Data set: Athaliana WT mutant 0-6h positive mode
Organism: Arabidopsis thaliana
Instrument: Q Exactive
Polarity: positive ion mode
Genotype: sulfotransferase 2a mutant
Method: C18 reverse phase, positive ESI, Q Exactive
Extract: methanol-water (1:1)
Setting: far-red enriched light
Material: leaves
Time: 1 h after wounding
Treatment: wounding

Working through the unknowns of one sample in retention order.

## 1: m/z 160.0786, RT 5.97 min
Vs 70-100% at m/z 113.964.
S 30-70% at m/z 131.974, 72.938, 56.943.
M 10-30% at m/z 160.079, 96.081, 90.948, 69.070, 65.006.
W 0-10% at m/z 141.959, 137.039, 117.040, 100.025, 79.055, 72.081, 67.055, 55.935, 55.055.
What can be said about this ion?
Tentative composition C7H14NOS+. Much of the strong signal is not assigned to this ion.

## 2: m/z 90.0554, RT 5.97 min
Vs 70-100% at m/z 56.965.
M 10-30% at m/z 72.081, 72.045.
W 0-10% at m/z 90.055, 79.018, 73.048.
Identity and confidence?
C3H8NO2+; most likely C3H7NO2 as [M+H]+. No structure assigned. Much of the strong signal is not assigned to this ion.

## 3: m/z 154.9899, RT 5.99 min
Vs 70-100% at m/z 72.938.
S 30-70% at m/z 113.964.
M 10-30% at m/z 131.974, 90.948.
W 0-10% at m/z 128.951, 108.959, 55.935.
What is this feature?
Likely inorganic or metal-containing ion.

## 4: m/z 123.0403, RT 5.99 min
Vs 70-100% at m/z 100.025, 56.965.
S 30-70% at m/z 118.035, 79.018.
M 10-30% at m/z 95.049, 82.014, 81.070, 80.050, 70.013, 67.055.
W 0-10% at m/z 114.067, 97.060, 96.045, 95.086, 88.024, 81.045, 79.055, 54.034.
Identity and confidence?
Low-mass fragments fit 67.055 C5H7+, 54.034 C3H4N+. Formula: undetermined. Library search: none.

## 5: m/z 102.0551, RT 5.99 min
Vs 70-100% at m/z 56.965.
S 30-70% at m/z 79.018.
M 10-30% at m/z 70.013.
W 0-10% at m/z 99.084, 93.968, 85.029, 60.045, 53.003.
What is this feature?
Tentative composition C4H8NO2+. Much of the strong signal is not assigned to this ion.

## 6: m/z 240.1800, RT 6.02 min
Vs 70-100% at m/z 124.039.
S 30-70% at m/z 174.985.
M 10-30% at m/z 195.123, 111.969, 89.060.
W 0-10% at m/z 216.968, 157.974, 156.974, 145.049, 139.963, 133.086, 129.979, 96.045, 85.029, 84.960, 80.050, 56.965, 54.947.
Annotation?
C10H26NO5+; most likely C10H22O5 as [M+NH4]+. No structure assigned.

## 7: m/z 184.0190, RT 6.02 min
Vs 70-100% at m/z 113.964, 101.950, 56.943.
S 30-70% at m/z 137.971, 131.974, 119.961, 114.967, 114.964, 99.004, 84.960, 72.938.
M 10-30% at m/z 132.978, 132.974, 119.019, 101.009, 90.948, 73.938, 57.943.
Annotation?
Tentative composition C6H11KNOS+. This ion alone may not settle the call. Much of the strong signal is not assigned to this ion.

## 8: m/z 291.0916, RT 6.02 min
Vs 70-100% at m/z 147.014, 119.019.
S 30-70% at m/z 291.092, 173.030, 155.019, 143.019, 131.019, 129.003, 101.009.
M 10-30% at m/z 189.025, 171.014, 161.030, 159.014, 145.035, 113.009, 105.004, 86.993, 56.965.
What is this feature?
Mass differences fit C6H10O4 to 145.035. Formula: undetermined. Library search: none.

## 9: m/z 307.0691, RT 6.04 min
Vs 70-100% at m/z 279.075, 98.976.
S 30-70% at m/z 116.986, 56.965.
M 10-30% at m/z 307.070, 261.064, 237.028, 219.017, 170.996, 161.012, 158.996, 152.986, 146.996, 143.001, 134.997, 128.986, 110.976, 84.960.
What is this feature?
Probably not a sample metabolite as such: calcium adduct ion, CaC10H19O8+.

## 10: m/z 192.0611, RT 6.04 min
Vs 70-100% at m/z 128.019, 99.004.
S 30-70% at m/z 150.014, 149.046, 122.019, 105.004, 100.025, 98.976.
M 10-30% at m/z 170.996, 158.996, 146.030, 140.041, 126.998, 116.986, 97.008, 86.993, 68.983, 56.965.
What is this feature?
Mass differences fit C3H6 to 150.014. Formula: undetermined. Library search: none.

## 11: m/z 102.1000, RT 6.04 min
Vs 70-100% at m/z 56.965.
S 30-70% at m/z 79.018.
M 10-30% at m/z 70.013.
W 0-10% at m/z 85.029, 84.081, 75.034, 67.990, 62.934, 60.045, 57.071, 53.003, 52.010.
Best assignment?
Formula: undetermined. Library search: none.

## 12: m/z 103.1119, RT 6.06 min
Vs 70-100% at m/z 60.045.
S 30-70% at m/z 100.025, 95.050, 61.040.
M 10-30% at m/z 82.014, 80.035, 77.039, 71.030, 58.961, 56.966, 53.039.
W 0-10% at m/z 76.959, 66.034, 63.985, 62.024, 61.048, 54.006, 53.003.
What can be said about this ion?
Formula: undetermined. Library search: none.

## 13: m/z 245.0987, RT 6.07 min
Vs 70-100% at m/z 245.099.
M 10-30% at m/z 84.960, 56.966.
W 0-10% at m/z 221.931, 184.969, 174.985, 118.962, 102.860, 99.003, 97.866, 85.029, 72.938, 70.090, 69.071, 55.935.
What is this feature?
Low-mass fragments fit 69.071 C5H9+. Formula: undetermined. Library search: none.

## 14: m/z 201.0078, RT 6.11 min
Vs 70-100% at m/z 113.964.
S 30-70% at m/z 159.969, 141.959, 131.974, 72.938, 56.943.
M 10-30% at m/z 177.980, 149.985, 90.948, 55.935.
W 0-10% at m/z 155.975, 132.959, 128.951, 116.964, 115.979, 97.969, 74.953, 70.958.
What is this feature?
Likely inorganic or metal-containing ion.

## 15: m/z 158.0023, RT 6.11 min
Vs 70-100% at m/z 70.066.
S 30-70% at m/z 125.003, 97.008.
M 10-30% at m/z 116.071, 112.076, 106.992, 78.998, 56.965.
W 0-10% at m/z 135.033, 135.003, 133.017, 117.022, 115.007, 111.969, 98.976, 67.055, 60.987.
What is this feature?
Formula: undetermined. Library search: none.

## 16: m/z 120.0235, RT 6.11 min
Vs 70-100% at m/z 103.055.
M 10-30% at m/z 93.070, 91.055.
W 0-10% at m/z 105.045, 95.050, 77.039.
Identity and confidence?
Formula: undetermined. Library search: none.

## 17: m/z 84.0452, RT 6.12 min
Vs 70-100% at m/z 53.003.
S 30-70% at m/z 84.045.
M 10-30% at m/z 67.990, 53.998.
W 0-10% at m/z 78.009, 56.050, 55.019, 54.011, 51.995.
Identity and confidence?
C4H6NO+; most likely C4H5NO as [M+H]+. No structure assigned.
Peak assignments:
53.003 C3HO+ (loss of CH5N)
53.998 C2NO+ (loss of C2H6)
56.050 C3H6N+ (loss of CO)
84.045 C4H6NO+ (precursor)

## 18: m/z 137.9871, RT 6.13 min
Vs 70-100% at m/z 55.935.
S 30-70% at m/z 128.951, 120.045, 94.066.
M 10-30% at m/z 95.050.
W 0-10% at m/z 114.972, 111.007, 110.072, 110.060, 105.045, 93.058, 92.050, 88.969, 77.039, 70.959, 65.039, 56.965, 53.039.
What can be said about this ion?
Probably not a sample metabolite as such: iron adduct ion, FeC4H6N2+.

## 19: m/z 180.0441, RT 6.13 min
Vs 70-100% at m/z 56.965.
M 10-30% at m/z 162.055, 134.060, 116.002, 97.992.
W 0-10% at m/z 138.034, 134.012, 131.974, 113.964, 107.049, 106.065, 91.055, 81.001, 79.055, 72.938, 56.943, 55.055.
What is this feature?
Probably not a sample metabolite as such: calcium adduct ion, CaC8H12O2+.

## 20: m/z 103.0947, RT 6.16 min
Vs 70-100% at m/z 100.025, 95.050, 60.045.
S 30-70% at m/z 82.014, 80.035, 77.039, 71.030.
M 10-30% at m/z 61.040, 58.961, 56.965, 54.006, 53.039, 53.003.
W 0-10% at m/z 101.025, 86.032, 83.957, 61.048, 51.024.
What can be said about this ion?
Formula: undetermined. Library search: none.

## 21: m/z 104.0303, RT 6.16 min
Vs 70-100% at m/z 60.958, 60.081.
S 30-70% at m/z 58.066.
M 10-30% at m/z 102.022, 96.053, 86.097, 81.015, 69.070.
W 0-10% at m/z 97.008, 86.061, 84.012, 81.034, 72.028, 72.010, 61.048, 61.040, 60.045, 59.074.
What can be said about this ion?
Formula: undetermined. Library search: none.

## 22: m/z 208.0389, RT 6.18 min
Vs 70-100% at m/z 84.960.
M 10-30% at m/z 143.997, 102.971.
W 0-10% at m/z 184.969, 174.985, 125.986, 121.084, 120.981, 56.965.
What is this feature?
Likely inorganic or metal-containing ion.

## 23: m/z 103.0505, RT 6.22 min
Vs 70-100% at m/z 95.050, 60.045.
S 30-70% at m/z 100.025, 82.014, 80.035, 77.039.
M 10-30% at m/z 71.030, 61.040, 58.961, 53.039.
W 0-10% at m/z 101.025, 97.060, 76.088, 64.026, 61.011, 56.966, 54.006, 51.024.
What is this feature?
Mass differences fit C2H2O to 61.040, HNCO to 60.045. Low-mass fragments fit 60.045 C2H6NO+, 53.039 C4H5+, 51.024 C4H3+. Formula: undetermined. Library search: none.

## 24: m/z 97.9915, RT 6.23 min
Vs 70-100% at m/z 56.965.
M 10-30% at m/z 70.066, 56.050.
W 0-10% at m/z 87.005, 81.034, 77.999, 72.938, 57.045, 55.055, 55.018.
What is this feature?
Formula: undetermined. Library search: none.

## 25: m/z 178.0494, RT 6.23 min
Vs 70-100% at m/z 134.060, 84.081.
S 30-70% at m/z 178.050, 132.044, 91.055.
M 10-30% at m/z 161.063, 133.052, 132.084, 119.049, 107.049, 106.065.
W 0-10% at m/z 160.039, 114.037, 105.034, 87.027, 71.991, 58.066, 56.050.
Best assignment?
C9H8NO3+; most likely C9H7NO3 as [M+H]+. No structure assigned.
Peak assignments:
91.055 C7H7+ (loss of C2HNO3)
105.034 C7H5O+ (loss of C2H3NO2)
106.065 C7H8N+ (loss of C2O3)
107.049 C7H7O+ (loss of C2HNO2)
119.049 C8H7O+ (loss of CHNO2)
132.044 C8H6NO+ (loss of CH2O2)
133.052 C8H7NO+•
134.060 C8H8NO+ (loss of CO2)
160.039 C9H6NO2+ (loss of H2O)
178.050 C9H8NO3+ (precursor)
